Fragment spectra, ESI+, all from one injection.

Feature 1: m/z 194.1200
194.118 : 1.00 [precursor]
135.044 : 0.43 [C8H7O2+ (loss of C3H9N)]
89.060 : 0.18
58.066 : 0.15 [C3H8N+]
167.070 : 0.11
95.049 : 0.07 [C6H7O+ (loss of C5H9NO)]
133.086 : 0.04
136.047 : 0.04
149.060 : 0.02 [C9H9O2+ (loss of C2H7N)]
136.087 : 0.02
107.049 : 0.02 [C7H7O+ (loss of C4H9NO)]
Interpretation: C11H16NO2+; most likely C11H15NO2 as [M+H]+. No structure assigned. Retention 3.9 min.

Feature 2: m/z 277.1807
165.055 : 1.00 [C9H9O3+]
147.044 : 0.69 [C9H7O2+ coumaroyl acylium]
57.070 : 0.53 [C4H9+ from *C(C)(C)C]
221.118 : 0.42 [C13H17O3+ from *c1cc(C=CC(=O)O)cc(C(C)(C)C)c1O]
203.107 : 0.19 [C13H15O2+ (loss of C4H10O)]
166.058 : 0.14
235.169 : 0.13 [C15H23O2+ (loss of C2H2O)]
222.120 : 0.06
80.948 : 0.06
277.180 : 0.06 [precursor]
90.977 : 0.05
204.109 : 0.05
148.047 : 0.04
89.060 : 0.04
Interpretation: Likely 3,5-Di-tert-butyl-4-hydroxycinnamic acid, (E)-, CC(C)(C)c1cc(C=CC(=O)O)cc(C(C)(C)C)c1O (C17H24O3, [M+H]+). Class: Cinnamic acids and derivatives. Retention 3.9 min.
Structure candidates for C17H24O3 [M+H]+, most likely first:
3,5-Di-tert-butyl-4-hydroxycinnamic acid, (E)-, CC(C)(C)c1cc(C=CC(=O)O)cc(C(C)(C)C)c1O 0.70
6,8-ditert-butyl-2-hydroxy-2,3-dihydrochromen-4-one, CC(C)(C)c1cc2c(c(C(C)(C)C)c1)OC(O)CC2=O 0.04
not listed 0.26

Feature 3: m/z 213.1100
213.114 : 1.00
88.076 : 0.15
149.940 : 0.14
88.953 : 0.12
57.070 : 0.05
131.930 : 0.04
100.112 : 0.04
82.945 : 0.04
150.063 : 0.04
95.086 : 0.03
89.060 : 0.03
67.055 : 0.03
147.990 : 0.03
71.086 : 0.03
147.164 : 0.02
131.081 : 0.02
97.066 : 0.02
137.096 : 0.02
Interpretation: Small ions: 89.060 C4H9O2+, 88.076 C4H10NO+, 71.086 C5H11+, 57.070 C4H9+. Retention 3.9 min.

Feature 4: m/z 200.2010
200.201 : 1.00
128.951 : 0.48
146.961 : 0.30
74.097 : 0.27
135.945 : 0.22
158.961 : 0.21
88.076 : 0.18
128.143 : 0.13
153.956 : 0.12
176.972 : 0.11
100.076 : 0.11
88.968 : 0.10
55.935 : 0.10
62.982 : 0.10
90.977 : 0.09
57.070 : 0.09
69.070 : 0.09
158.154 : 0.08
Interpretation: C12H26NO+; most likely C12H25NO as [M+H]+. No structure assigned. Retention 4.0 min.

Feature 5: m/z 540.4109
57.034 : 1.00 [C3H5O+]
157.122 : 0.38 [C9H17O2+]
59.050 : 0.23 [C3H7O+]
99.081 : 0.22 [C6H11O+]
64.978 : 0.12
115.076 : 0.09 [C6H11O2+]
200.952 : 0.09
421.150 : 0.06
350.017 : 0.05
140.019 : 0.05
117.092 : 0.05 [C6H13O2+]
Interpretation: C27H58NO9+; most likely C27H54O9 as [M+NH4]+. No structure assigned. Class: Organooxygen compounds. Retention 4.0 min.
Structure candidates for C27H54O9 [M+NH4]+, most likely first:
C=CCOCC(C)OCC(C)OCC(C)OCC(C)OCC(C)OCC(C)OCC(C)OCC(C)O (in silico) 0.19
C=CCOC(C)COC(C)COC(C)COC(C)COC(C)COC(C)COC(C)COC(C)CO (in silico) 0.03
not listed 0.78

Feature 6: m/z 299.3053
282.279 : 1.00 [C18H36NO+ (loss of NH3)]
283.282 : 0.22
89.060 : 0.22
133.086 : 0.13
87.044 : 0.10
283.171 : 0.09
299.305 : 0.07 [precursor]
Interpretation: C18H39N2O+; most likely C18H38N2O as [M+H]+. No structure assigned. Retention 4.0 min.
Structure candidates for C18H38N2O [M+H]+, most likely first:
N-(2-aminoethyl)hexadecanamide, CCCCCCCCCCCCCCCC(=O)NCCN 0.27
CCCCCCCCCCCCCCC(=O)NCCCN (in silico) 0.08
not listed 0.65

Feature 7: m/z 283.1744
242.284 : 1.00
89.060 : 0.64 [C4H9O2+]
133.086 : 0.35 [C6H13O3+]
57.070 : 0.22 [C4H9+]
243.289 : 0.21
239.148 : 0.17 [C10H23O6+ (loss of C2H4O)]
71.086 : 0.16 [C5H11+]
73.029 : 0.11 [C3H5O2+]
85.101 : 0.05 [C6H13+]
177.112 : 0.04 [C8H17O4+]
Interpretation: Composition C12H27O7+; not identified further. Class: Organooxygen compounds. Retention 4.0 min.

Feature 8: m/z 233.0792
105.034 : 1.00 [C7H5O+]
233.080 : 0.62 [precursor]
164.931 : 0.29
130.025 : 0.20
88.022 : 0.08
173.031 : 0.07
178.123 : 0.07
73.029 : 0.06 [C3H5O2+]
87.977 : 0.06
90.863 : 0.05
80.948 : 0.05
150.065 : 0.05
150.090 : 0.05
Interpretation: Tentatively 2-(2-Hydroxyethoxy)ethyl benzoate, O=C(OCCOCCO)c1ccccc1 (C11H14O4, [M+Na]+). Class: Benzene and substituted derivatives. Another ion of the same compound would help confirm this. Retention 4.0 min.

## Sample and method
MS platform: Q Exactive
Study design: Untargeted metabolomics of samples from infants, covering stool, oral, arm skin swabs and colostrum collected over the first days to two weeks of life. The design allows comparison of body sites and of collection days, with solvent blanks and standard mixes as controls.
Run type: blank
Method: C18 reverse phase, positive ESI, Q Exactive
Keywords: SEED, untargeted metabolomics, fecal
